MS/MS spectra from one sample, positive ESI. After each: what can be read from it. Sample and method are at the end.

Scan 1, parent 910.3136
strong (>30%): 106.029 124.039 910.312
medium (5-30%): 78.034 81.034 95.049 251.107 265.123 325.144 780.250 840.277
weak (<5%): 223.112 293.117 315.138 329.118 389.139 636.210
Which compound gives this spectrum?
By mass alone: 81.034 C5H5O+, 78.034 C5H4N+. No formula scored well. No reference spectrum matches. Elutes at 252 s.

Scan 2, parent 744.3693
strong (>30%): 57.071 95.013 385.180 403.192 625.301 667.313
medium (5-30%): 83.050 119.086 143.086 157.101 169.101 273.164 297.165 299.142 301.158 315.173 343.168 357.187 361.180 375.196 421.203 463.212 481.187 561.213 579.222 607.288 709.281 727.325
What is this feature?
By mass alone: 169.101 C13H13+, 157.101 C12H13+, 143.086 C11H11+, 119.086 C9H11+, 95.013 C5H3O2+, 83.050 C5H7O+, 57.071 C4H9+. No formula scored well. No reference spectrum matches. Elutes at 252 s.

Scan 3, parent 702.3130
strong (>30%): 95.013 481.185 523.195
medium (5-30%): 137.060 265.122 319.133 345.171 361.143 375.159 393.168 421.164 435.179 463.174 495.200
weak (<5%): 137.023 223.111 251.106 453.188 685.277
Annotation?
By mass alone: 95.013 C5H3O2+. Candidate ion formulas, none certain: C36H48NO13+ (97% of fragment height). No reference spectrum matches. Elutes at 253 s.

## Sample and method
Mass spectrometer: LTQ Orbitrap
Preparation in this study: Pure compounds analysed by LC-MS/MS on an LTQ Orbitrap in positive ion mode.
Method: LTQ Orbitrap, positive mode
Run type: standard
Material: pure plant-isolated natural compound
Dataset: MSMS-Chooser-[PF078-Stds-01]
